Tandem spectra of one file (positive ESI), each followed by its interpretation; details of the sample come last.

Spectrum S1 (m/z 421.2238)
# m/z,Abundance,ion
90.0627,0.032,
147.0834,0.029,
227.1939,0.031,
297.2393,0.040,C16H34NaO3+
317.1811,0.074,C16H29O4S+
341.2675,1.000,C18H38NaO4+ loss of SO3
342.2677,0.204,
342.6617,0.036,
343.2743,0.030,
363.2100,0.027,
379.1228,0.038,
397.1348,0.038,
399.1385,0.027,
421.2290,0.175,
Interpretation: C18H38NaO7S+; most likely C18H38O7S as [M+Na]+. No structure assigned. Confidence 0.73. Retention time: 5.7 min.
Chance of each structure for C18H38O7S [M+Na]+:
2-[2-(2-dodecoxyethoxy)ethoxy]ethyl hydrogen sulfate, CCCCCCCCCCCCOCCOCCOCCOS(=O)(=O)O: 0.52
other: 0.48

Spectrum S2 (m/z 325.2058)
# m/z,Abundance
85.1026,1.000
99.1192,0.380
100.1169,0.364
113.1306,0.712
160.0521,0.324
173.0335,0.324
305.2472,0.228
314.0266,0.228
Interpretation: Small ions: 113.1306 C8H17+, 85.1026 C6H13+. Retention time: 5.8 min.

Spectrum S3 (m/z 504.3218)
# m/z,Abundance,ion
133.0850,0.221,C6H13O3+
177.1147,0.273,
195.1276,0.084,
239.1479,0.455,
259.1285,0.095,
301.2771,0.095,
363.3078,0.343,C20H43O5+
364.3156,0.152,
373.2214,0.092,
407.3387,1.000,C22H47O6+ loss of H3NO3S
408.3445,0.358,
424.3635,0.958,
425.3635,0.285,
427.3031,0.216,
Interpretation: Ion formula probably C22H50NO9S+. Confidence 0.74. Retention time: 5.8 min.

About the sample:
Source: Homo sapiens
MS platform: maXis
Preparation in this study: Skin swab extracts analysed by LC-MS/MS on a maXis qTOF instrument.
Material: skin swab extract
Data set: skin swabs
